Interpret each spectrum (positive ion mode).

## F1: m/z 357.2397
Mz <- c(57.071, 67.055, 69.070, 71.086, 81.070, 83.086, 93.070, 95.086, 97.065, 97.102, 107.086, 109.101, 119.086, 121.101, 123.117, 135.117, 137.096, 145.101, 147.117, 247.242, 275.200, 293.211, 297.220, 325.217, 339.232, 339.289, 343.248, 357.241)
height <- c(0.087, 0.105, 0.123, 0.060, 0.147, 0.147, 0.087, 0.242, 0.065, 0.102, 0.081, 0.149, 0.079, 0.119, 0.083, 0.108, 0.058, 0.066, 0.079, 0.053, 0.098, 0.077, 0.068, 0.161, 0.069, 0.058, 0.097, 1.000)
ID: Likely formula C21H34O3 ([M+Na]+, ion C21H34NaO3+). (p = 0.74). RT 10.9 min.
Peak formulas, by exact mass: 57.071: C4H9+; 67.055: C5H7+; 69.070: C5H9+; 71.086: C5H11+; 81.070: C6H9+; 83.086: C6H11+; 93.070: C7H9+; 95.086: C7H11+; 97.065: C6H9O+; 97.102: C7H13+; 107.086: C8H11+; 109.101: C8H13+; 119.086: C9H11+; 121.101: C9H13+; 123.117: C9H15+; 135.117: C10H15+; 137.096: C9H13O+; 145.101: C11H13+; 147.117: C11H15+; 247.242: C18H31+; 275.200: C18H27O2+ (C3H7NaO lost); 293.211: C18H29O3+ (C3H5Na lost); 297.220: C19H30NaO+ (C2H4O2 lost); 357.241: precursor

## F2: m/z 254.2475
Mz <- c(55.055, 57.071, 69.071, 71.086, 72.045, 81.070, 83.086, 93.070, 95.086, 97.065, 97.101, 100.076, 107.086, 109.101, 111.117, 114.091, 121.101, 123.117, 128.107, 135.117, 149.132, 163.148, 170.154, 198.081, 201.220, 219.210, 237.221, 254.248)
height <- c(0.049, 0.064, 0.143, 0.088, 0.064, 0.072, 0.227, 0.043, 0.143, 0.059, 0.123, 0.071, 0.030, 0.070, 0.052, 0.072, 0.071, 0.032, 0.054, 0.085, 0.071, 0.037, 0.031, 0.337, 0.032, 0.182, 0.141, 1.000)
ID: Composition C16H32NO+; not identified further. (p = 1.00). RT 10.8 min.
Peak formulas, by exact mass: 55.055: C4H7+; 57.071: C4H9+; 69.071: C5H9+; 71.086: C5H11+; 72.045: C3H6NO+; 81.070: C6H9+; 83.086: C6H11+; 93.070: C7H9+; 95.086: C7H11+; 97.065: C6H9O+; 97.101: C7H13+; 100.076: C5H10NO+; 107.086: C8H11+; 109.101: C8H13+; 111.117: C8H15+; 114.091: C6H12NO+; 121.101: C9H13+; 123.117: C9H15+; 128.107: C7H14NO+; 135.117: C10H15+; 170.154: C10H20NO+ (C6H12 lost); 219.210: C16H27+ (H2O + NH3 lost); 237.221: C16H29O+ (NH3 lost); 254.248: precursor

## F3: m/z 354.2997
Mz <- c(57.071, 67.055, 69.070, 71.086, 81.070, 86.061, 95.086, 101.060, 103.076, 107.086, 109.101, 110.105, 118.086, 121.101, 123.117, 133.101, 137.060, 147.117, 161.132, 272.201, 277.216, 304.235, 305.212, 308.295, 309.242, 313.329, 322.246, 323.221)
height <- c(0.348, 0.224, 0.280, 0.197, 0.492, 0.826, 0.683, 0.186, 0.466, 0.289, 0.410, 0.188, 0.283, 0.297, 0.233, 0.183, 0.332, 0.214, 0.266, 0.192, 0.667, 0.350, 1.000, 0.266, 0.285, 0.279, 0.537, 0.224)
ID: Likely formula C21H39NO3 ([M+H]+, ion C21H40NO3+). (p = 0.71). RT 11.0 min.
Peak formulas, by exact mass: 57.071: C4H9+; 67.055: C5H7+; 69.070: C5H9+; 71.086: C5H11+; 81.070: C6H9+; 86.061: C4H8NO+; 95.086: C7H11+; 101.060: C5H9O2+; 103.076: C5H11O2+; 107.086: C8H11+; 109.101: C8H13+; 118.086: C5H12NO2+; 121.101: C9H13+; 123.117: C9H15+; 133.101: C10H13+; 137.060: C8H9O2+; 147.117: C11H15+; 161.132: C12H17+; 277.216: C18H29O2+ (C3H11NO lost); 308.295: C20H38NO+ (CH2O2 lost); 309.242: C19H33O3+ (C2H7N lost)

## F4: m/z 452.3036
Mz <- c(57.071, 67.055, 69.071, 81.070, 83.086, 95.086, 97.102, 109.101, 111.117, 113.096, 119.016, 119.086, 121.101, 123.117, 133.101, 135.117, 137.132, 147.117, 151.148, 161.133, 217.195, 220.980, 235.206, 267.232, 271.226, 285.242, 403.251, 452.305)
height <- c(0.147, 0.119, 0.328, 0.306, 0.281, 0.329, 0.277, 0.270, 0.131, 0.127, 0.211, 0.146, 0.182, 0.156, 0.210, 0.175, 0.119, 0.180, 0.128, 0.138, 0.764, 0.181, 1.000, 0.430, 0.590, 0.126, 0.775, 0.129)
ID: Likely formula C22H42O6S ([M+NH4]+, ion C22H46NO6S+). (p = 0.87). RT 10.8 min.
Peak formulas, by exact mass: 57.071: C4H9+; 67.055: C5H7+; 69.071: C5H9+; 81.070: C6H9+; 83.086: C6H11+; 95.086: C7H11+; 97.102: C7H13+; 109.101: C8H13+; 111.117: C8H15+; 113.096: C7H13O+; 119.016: C4H7O2S+; 119.086: C9H11+; 121.101: C9H13+; 123.117: C9H15+; 133.101: C10H13+; 135.117: C10H15+; 137.132: C10H17+; 147.117: C11H15+; 151.148: C11H19+; 161.133: C12H17+; 217.195: C16H25+; 235.206: C16H27O+; 267.232: C17H31O2+; 271.226: C16H31O3+; 285.242: C17H33O3+; 452.305: precursor

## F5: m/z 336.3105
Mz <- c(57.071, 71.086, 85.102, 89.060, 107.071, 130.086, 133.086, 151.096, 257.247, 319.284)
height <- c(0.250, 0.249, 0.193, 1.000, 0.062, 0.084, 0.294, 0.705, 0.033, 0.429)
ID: [M+NH4]+ of C18H38O4; probably Triethylene Glycol Monododecyl Ether, CCCCCCCCCCCCOCCOCCOCCO or a near isomer. Likely class: Organooxygen compounds. (p = 0.71). RT 10.9 min.
Peak formulas, by exact mass: 57.071: C4H9+; 71.086: C5H11+; 85.102: C6H13+; 107.071: C4H11O3+; 151.096: C6H15O4+; 319.284: C18H39O4+ (NH3 lost)
Chance of each structure for C18H38O4 [M+NH4]+: Triethylene Glycol Monododecyl Ether, CCCCCCCCCCCCOCCOCCOCCO: 0.71; 2-[2-[2-(10-methylundecoxy)ethoxy]ethoxy]ethanol, CC(C)CCCCCCCCCOCCOCCOCCO: 0.06; 2-[2-[2-(3-methylundecoxy)ethoxy]ethoxy]ethanol, CCCCCCCCC(C)CCOCCOCCOCCO: 0.05; 2-[2-[2-(9-methylundecoxy)ethoxy]ethoxy]ethanol, CCC(C)CCCCCCCCOCCOCCOCCO: 0.04; 2-[2-[2-(5-methylundecoxy)ethoxy]ethoxy]ethanol, CCCCCCC(C)CCCCOCCOCCOCCO: 0.03; not listed: 0.11

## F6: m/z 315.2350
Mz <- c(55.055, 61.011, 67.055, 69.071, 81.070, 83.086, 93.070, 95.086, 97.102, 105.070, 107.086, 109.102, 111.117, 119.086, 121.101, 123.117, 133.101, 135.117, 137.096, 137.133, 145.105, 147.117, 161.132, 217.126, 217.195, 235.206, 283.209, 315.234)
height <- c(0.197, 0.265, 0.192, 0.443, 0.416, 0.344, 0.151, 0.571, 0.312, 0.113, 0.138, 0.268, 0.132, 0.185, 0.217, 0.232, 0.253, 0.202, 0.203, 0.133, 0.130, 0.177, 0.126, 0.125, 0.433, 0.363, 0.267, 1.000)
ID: Losses from the precursor: CH4O to 283.209. Small ions: 137.133 C10H17+, 123.117 C9H15+, 111.117 C8H15+, 109.102 C8H13+, 107.086 C8H11+, 105.070 C8H9+, 97.102 C7H13+, 95.086 C7H11+, 93.070 C7H9+, 83.086 C6H11+, 81.070 C6H9+. RT 10.9 min.

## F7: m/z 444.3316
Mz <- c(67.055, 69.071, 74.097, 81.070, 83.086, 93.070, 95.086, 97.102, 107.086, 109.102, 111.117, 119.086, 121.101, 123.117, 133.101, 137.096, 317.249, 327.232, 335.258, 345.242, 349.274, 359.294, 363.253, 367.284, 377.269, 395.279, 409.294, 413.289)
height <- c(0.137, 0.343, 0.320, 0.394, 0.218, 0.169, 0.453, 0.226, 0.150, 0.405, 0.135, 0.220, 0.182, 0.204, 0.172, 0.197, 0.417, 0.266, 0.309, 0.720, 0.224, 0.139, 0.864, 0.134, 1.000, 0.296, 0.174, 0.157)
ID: Tentative formulas, best first: C24H46NO6+ 0.82. Under C24H46NO6+: fragments: 395.279 C23H39O5+, 377.269 C23H37O4+, 363.253 C22H35O4+, 349.274 C22H37O3+, 345.242 C22H33O3+, 335.258 C21H35O3+, 327.232 C22H31O2+, 317.249 C21H33O2+, 137.096 C9H13O+, 133.101 C10H13+, 123.117 C9H15+, 121.101 C9H13+, 119.086 C9H11+, 111.117 C8H15+, 109.102 C8H13+, 107.086 C8H11+, 97.102 C7H13+, 95.086 C7H11+, 93.070 C7H9+, 83.086 C6H11+, 81.070 C6H9+, 69.071 C5H9+, 67.055 C5H7+. RT 10.7 min.

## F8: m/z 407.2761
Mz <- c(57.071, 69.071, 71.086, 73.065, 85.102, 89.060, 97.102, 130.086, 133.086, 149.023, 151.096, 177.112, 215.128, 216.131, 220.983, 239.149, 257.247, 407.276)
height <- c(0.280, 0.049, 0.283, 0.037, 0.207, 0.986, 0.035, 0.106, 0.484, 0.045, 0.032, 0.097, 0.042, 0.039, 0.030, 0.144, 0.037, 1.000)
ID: Likely formula C22H40O5 ([M+Na]+, ion C22H40NaO5+). This ion alone may not settle the call. (p = 0.89). RT 10.9 min.
Peak formulas, by exact mass: 57.071: C4H9+; 69.071: C5H9+; 71.086: C5H11+; 85.102: C6H13+; 215.128: C11H19O4+; 407.276: precursor

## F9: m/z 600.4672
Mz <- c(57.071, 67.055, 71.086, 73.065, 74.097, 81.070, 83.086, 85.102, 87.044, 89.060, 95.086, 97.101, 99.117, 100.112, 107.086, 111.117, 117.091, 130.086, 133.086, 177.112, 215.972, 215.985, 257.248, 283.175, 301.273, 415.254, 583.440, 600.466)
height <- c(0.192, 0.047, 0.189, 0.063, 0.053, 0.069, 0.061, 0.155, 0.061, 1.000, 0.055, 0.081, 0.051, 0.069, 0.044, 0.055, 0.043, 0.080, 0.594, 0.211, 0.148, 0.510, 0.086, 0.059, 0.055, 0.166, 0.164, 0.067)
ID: [M+NH4]+ of C30H62O10; probably Polidocanol, CCCCCCCCCCCCOCCOCCOCCOCCOCCOCCOCCOCCOCCO or a near isomer. Likely class: Organooxygen compounds. (p = 0.77). RT 10.8 min.
Peak formulas, by exact mass: 57.071: C4H9+; 67.055: C5H7+; 71.086: C5H11+; 73.065: C4H9O+; 81.070: C6H9+; 83.086: C6H11+; 85.102: C6H13+; 87.044: C4H7O2+; 89.060: C4H9O2+; 95.086: C7H11+; 97.101: C7H13+; 99.117: C7H15+; 107.086: C8H11+; 111.117: C8H15+; 117.091: C6H13O2+; 133.086: C6H13O3+; 177.112: C8H17O4+; 257.248: C16H33O2+; 283.175: C12H27O7+; 415.254: C18H39O10+; 600.466: precursor
Chance of each structure for C30H62O10 [M+NH4]+: Polidocanol, CCCCCCCCCCCCOCCOCCOCCOCCOCCOCCOCCOCCOCCO: 0.77; CCCCCCCCCCCCC(O)COCCOCCOCCOCCOCCOCCOCCOCCO: 0.03; not listed: 0.20

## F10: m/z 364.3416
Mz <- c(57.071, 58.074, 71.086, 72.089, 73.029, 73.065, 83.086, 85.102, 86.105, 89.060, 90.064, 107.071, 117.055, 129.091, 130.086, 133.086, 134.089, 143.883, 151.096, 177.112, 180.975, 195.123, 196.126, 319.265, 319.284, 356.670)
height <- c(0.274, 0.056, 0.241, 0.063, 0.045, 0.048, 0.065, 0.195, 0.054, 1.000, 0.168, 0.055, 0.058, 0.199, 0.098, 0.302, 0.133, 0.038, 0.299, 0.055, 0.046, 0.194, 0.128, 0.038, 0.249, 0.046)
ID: Tentatively 2-[2-(2-tetradecoxyethoxy)ethoxy]ethanol, CCCCCCCCCCCCCCOCCOCCOCCO or a related isomer (C20H42O4, [M+NH4]+). Likely class: Organooxygen compounds. (p = 0.52). RT 10.9 min.
Peak formulas, by exact mass: 57.071: C4H9+; 71.086: C5H11+; 73.029: C3H5O2+; 73.065: C4H9O+; 83.086: C6H11+; 85.102: C6H13+; 107.071: C4H11O3+; 117.055: C5H9O3+; 129.091: C7H13O2+; 151.096: C6H15O4+
Chance of each structure for C20H42O4 [M+NH4]+: 2-[2-(2-tetradecoxyethoxy)ethoxy]ethanol, CCCCCCCCCCCCCCOCCOCCOCCO: 0.38; not listed: 0.62

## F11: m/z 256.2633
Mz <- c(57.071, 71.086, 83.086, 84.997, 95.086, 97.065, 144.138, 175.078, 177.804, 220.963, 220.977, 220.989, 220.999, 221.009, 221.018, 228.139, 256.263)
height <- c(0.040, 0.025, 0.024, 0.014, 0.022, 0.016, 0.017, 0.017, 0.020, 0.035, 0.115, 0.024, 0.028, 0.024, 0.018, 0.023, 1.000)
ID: Tentative composition C16H34NO+. RT 11.0 min.

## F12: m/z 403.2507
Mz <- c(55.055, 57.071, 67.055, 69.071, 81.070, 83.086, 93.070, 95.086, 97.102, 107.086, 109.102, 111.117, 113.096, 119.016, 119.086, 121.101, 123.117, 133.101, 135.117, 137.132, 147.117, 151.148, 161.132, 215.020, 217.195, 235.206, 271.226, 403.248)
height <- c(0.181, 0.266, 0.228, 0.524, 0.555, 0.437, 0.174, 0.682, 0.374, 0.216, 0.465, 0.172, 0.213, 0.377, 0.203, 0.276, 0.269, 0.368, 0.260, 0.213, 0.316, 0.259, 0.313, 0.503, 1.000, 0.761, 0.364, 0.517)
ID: Small ions: 161.132 C12H17+, 151.148 C11H19+, 147.117 C11H15+, 137.132 C10H17+, 135.117 C10H15+, 133.101 C10H13+, 123.117 C9H15+, 121.101 C9H13+, 119.086 C9H11+, 113.096 C7H13O+, 111.117 C8H15+, 109.102 C8H13+, 107.086 C8H11+, 97.102 C7H13+, 95.086 C7H11+, 93.070 C7H9+, 83.086 C6H11+, 81.070 C6H9+. Tentative formulas, best first: C21H39O5S+ 0.23; C24H36ClN2O+ 0.10. RT 10.8 min.

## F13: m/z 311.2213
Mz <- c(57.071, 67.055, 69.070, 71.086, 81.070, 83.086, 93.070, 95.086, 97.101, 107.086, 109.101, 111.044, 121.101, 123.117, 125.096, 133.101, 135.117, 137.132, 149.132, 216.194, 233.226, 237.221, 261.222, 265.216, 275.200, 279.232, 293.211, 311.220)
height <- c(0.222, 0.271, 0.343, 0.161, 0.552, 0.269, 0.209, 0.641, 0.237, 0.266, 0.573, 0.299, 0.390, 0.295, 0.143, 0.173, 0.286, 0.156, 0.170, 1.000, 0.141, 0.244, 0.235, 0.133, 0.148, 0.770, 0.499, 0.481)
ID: Composition C18H31O4+; not identified further. (p = 1.00). RT 10.8 min.
Peak formulas, by exact mass: 57.071: C4H9+; 67.055: C5H7+; 69.070: C5H9+; 71.086: C5H11+; 81.070: C6H9+; 83.086: C6H11+; 93.070: C7H9+; 95.086: C7H11+; 97.101: C7H13+; 107.086: C8H11+; 109.101: C8H13+; 111.044: C6H7O2+; 121.101: C9H13+; 123.117: C9H15+; 125.096: C8H13O+; 133.101: C10H13+; 135.117: C10H15+; 137.132: C10H17+; 149.132: C11H17+; 233.226: C17H29+ (CH2O4 lost); 237.221: C16H29O+ (C2H2O3 lost); 265.216: C17H29O2+ (CH2O2 lost); 275.200: C18H27O2+ (2 H2O lost); 293.211: C18H29O3+ (H2O lost); 311.220: precursor

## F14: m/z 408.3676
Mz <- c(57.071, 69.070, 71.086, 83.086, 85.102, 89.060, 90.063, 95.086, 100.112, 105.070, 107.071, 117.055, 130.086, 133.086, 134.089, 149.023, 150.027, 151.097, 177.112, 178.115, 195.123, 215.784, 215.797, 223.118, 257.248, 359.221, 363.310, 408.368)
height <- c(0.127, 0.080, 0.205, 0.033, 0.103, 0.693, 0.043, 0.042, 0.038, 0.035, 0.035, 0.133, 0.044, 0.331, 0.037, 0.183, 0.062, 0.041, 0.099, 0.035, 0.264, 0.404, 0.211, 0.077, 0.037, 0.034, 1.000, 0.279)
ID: Tentatively 2-[2-[2-(2-tetradecoxyethoxy)ethoxy]ethoxy]ethanol, CCCCCCCCCCCCCCOCCOCCOCCOCCO or a related isomer (C22H46O5, [M+NH4]+). Likely class: Organooxygen compounds. (p = 0.67). RT 10.9 min.
Peak formulas, by exact mass: 57.071: C4H9+; 69.070: C5H9+; 71.086: C5H11+; 85.102: C6H13+; 95.086: C7H11+; 117.055: C5H9O3+; 151.097: C6H15O4+; 195.123: C8H19O5+; 363.310: C20H43O5+ (C2H7N lost); 408.368: precursor
Chance of each structure for C22H46O5 [M+NH4]+: 2-[2-[2-(2-tetradecoxyethoxy)ethoxy]ethoxy]ethanol, CCCCCCCCCCCCCCOCCOCCOCCOCCO: 0.67; not listed: 0.33

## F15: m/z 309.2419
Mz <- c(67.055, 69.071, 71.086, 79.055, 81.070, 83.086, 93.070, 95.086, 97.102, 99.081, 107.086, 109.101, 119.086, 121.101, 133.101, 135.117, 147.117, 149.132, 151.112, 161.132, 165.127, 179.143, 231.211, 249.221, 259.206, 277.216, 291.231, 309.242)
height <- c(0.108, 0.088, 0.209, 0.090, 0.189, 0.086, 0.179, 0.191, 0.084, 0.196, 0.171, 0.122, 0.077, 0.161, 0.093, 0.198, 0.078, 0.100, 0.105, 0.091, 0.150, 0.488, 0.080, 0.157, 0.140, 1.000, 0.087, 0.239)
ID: Tentatively the lipid FA 18:3;O methyl ester (C19H32O3, [M+H]+). (p = 0.63). RT 10.8 min.
Peak formulas, by exact mass: 67.055: C5H7+; 69.071: C5H9+; 71.086: C5H11+; 79.055: C6H7+; 81.070: C6H9+; 83.086: C6H11+; 93.070: C7H9+; 95.086: C7H11+; 97.102: C7H13+; 99.081: C6H11O+; 107.086: C8H11+; 109.101: C8H13+; 119.086: C9H11+; 121.101: C9H13+; 133.101: C10H13+; 135.117: C10H15+; 147.117: C11H15+; 149.132: C11H17+; 151.112: C10H15O+; 161.132: C12H17+; 165.127: C11H17O+; 179.143: C12H19O+; 231.211: C17H27+ (C2H6O3 lost); 249.221: C17H29O+ (C2H4O2 lost); 259.206: C18H27O+ (CH6O2 lost); 277.216: C18H29O2+ (CH4O lost); 291.231: C19H31O2+ (H2O lost); 309.242: precursor

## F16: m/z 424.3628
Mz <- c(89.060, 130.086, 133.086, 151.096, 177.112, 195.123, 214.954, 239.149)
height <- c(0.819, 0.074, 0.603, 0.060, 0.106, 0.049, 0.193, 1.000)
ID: [M+NH4]+ of C22H46O6; probably Laureth-5, CCCCCCCCCCCCOCCOCCOCCOCCOCCO or a near isomer. Likely class: Organooxygen compounds. (p = 0.76). RT 10.7 min.
Peak formulas, by exact mass: 151.096: C6H15O4+; 195.123: C8H19O5+; 239.149: C10H23O6+
Chance of each structure for C22H46O6 [M+NH4]+: Laureth-5, CCCCCCCCCCCCOCCOCCOCCOCCOCCO: 0.48; CCCCCCCCCCC(C)OCCOCCOCCOCCOCCO: 0.17; CCCCCCCCCC(CC)OCCOCCOCCOCCOCCO: 0.09; CCCCCCCC(CCCC)OCCOCCOCCOCCOCCO: 0.04; not listed: 0.22

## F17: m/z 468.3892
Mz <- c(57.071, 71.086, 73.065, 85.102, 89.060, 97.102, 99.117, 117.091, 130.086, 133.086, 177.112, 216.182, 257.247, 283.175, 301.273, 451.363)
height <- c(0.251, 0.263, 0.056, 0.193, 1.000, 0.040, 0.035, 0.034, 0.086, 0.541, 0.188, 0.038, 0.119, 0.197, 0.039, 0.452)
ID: Tentatively Hexaethylene glycol monododecyl ether, CCCCCCCCCCCCOCCOCCOCCOCCOCCOCCO or a related isomer (C24H50O7, [M+NH4]+). Likely class: Organooxygen compounds. (p = 0.57). RT 10.8 min.
Peak formulas, by exact mass: 57.071: C4H9+; 71.086: C5H11+; 73.065: C4H9O+; 85.102: C6H13+; 257.247: C16H33O2+; 283.175: C12H27O7+; 451.363: C24H51O7+ (NH3 lost)
Chance of each structure for C24H50O7 [M+NH4]+: Hexaethylene glycol monododecyl ether, CCCCCCCCCCCCOCCOCCOCCOCCOCCOCCO: 0.57; not listed: 0.43

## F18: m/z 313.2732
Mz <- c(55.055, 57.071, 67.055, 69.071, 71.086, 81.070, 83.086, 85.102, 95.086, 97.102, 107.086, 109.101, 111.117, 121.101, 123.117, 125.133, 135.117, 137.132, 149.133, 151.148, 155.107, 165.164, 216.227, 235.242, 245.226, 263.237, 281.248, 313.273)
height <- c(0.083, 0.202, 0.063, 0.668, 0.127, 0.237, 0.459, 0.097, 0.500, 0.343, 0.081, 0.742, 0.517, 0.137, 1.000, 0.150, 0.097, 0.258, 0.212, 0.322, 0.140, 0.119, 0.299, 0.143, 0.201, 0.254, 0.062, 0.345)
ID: Likely formula C19H36O3 ([M+H]+, ion C19H37O3+). (p = 0.88). RT 11.0 min.
Peak formulas, by exact mass: 55.055: C4H7+; 57.071: C4H9+; 67.055: C5H7+; 69.071: C5H9+; 71.086: C5H11+; 81.070: C6H9+; 83.086: C6H11+; 85.102: C6H13+; 95.086: C7H11+; 97.102: C7H13+; 107.086: C8H11+; 109.101: C8H13+; 111.117: C8H15+; 121.101: C9H13+; 123.117: C9H15+; 125.133: C9H17+; 135.117: C10H15+; 137.132: C10H17+; 149.133: C11H17+; 151.148: C11H19+; 155.107: C9H15O2+; 165.164: C12H21+; 235.242: C17H31+ (C2H6O3 lost); 245.226: C18H29+ (CH8O3 lost); 263.237: C18H31O+ (CH6O2 lost); 281.248: C18H33O2+ (CH4O lost); 313.273: precursor

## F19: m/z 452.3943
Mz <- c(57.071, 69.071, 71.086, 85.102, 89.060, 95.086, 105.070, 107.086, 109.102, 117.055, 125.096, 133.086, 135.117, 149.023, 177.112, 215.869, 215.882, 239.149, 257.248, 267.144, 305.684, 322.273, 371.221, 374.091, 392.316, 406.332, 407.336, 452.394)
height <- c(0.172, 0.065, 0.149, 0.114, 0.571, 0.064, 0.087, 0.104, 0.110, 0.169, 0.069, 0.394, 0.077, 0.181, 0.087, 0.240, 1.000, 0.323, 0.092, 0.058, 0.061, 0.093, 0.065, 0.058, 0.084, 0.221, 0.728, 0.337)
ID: Composition C24H54NO6+; not identified further. A better scan would help confirm this. RT 10.9 min.

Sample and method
Source given for the study: environmental samples
Preparation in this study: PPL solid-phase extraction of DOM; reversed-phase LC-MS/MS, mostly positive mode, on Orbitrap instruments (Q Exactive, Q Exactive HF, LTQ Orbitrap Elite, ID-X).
Extract: PPL solid-phase extraction
Material: algae extract 15% in marine DOM
Method: laboratory 8
Dataset: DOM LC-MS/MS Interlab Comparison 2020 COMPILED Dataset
